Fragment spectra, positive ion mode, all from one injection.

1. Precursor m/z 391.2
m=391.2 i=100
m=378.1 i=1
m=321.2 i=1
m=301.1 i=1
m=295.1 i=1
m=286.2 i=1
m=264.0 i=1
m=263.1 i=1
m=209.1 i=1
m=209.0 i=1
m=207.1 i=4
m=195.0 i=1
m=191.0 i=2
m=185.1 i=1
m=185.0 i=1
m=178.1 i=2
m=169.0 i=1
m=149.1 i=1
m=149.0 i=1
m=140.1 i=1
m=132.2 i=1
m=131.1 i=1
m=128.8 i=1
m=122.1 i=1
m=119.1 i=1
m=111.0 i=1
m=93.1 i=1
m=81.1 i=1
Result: Ion formula C22H31O6+; adduct and structure open. A better scan would help confirm this. tR 179 s.

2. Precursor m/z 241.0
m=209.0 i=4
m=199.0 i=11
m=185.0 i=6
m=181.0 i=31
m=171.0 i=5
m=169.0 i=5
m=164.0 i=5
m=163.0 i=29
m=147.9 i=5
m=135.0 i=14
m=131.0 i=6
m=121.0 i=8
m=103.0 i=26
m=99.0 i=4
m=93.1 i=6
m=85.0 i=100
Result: Reads as inorganic or metal-containing ion. tR 180 s.

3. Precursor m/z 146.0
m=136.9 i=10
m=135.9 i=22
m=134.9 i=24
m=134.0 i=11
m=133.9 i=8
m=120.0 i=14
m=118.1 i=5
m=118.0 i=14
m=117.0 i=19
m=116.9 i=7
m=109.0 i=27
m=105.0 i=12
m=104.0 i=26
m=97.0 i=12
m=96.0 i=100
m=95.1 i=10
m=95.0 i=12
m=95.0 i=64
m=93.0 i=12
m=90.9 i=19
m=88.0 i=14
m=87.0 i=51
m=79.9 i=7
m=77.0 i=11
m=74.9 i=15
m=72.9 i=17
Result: Reads as inorganic or metal-containing ion. A better scan would help confirm this. tR 182 s.

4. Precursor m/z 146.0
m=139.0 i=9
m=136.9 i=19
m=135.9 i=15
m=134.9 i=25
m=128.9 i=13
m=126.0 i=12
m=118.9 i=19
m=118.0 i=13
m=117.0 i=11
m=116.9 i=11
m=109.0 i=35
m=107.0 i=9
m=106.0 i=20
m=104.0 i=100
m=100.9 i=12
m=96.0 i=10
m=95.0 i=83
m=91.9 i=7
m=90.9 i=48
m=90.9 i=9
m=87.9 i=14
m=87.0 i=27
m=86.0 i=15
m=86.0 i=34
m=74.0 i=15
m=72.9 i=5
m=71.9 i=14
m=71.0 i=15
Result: Reads as inorganic or metal-containing ion. A better scan would help confirm this. tR 184 s.

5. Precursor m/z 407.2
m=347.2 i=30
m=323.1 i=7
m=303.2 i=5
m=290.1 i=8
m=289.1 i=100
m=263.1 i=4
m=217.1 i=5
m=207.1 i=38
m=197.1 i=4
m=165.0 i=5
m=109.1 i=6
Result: Best ion formula, uncertain: C22H31O7+. Another ion of the same compound would help confirm this. tR 190 s.

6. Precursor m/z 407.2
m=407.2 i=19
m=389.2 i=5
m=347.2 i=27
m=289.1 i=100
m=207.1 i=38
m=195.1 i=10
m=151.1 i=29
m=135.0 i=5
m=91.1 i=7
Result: Best ion formula, uncertain: C22H31O7+. Another ion of the same compound would help confirm this. tR 194 s.

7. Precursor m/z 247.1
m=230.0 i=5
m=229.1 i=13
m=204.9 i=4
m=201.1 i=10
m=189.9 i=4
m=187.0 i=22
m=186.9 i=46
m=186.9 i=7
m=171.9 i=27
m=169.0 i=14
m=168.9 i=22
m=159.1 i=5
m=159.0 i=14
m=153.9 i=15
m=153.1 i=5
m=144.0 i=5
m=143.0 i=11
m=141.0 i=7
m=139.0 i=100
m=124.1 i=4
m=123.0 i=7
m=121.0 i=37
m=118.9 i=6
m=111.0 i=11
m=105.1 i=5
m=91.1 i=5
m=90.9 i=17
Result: Ion formula C15H19O3+; adduct and structure open. tR 220 s.

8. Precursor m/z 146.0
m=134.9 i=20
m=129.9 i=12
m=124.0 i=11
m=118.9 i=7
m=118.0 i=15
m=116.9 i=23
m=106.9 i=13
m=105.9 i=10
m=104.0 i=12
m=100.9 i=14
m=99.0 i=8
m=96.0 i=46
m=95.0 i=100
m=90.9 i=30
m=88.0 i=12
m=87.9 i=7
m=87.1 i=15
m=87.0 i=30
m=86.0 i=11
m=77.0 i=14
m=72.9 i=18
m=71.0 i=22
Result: Reads as inorganic or metal-containing ion. A better scan would help confirm this. tR 231 s.

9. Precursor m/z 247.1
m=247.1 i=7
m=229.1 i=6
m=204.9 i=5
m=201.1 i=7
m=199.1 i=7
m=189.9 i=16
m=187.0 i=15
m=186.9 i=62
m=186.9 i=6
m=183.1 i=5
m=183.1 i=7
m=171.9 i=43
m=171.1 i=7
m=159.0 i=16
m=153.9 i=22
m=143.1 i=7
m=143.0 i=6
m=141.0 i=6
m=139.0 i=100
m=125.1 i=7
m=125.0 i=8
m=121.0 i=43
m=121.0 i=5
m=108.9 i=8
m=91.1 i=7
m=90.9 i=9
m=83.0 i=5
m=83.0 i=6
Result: Ion formula C15H19O3+; adduct and structure open. tR 239 s.

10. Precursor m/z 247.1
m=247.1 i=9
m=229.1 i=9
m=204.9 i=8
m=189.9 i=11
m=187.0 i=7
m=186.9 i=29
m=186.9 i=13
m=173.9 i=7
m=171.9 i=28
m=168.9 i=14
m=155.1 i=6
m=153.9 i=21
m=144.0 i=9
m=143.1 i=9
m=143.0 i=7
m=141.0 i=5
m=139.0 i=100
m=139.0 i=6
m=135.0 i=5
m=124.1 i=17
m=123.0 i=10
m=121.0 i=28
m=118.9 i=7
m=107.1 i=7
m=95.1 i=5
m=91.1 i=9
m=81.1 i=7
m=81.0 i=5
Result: Best ion formula, uncertain: C15H19O3+. tR 241 s.

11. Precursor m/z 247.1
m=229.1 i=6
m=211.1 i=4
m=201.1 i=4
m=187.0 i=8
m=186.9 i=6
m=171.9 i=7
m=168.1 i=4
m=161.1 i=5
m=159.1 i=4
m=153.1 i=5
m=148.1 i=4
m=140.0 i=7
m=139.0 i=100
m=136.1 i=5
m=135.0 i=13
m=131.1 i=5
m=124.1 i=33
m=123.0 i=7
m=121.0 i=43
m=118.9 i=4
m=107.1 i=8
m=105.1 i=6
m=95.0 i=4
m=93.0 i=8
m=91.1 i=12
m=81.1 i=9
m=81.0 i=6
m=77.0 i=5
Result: [M+H]+ of C15H18O3, probably Zederone, CC1=CCCC2(C)OC2C(=O)c2c(C)coc2C1. tR 257 s.
Possible structures for C15H18O3 [M+H]+ (probability): Zederone, CC1=CCCC2(C)OC2C(=O)c2c(C)coc2C1: 0.78; not listed: 0.22

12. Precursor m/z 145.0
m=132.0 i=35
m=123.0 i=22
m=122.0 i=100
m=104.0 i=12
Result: Best ion formula, uncertain: C5H2N2NaS+. A better scan would help confirm this. tR 323 s.

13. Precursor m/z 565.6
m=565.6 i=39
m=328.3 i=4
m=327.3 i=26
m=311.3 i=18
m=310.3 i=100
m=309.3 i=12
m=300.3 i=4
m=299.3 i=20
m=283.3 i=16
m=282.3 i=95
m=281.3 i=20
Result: Likely N-[2-(hexadecanoylamino)ethyl]octadecanamide, CCCCCCCCCCCCCCCCCC(=O)NCCNC(=O)CCCCCCCCCCCCCCC or a close isomer (C36H72N2O2, [M+H]+). Class: Fatty Acyls. tR 338 s.
Possible structures for C36H72N2O2 [M+H]+ (probability): N-[2-(hexadecanoylamino)ethyl]octadecanamide, CCCCCCCCCCCCCCCCCC(=O)NCCNC(=O)CCCCCCCCCCCCCCC: 0.73; not listed: 0.27

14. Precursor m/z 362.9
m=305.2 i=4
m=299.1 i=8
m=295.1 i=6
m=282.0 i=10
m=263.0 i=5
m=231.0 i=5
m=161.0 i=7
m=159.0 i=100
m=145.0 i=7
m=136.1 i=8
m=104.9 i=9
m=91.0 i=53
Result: Reads as inorganic or metal-containing ion. A better scan would help confirm this. tR 416 s.

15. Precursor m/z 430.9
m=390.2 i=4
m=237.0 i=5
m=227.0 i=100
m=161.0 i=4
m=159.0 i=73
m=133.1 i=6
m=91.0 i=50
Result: Reads as inorganic or metal-containing ion. tR 419 s.

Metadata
MS platform: Maxis II HD Bruker q-TOF
Sample: run type: standard
Title: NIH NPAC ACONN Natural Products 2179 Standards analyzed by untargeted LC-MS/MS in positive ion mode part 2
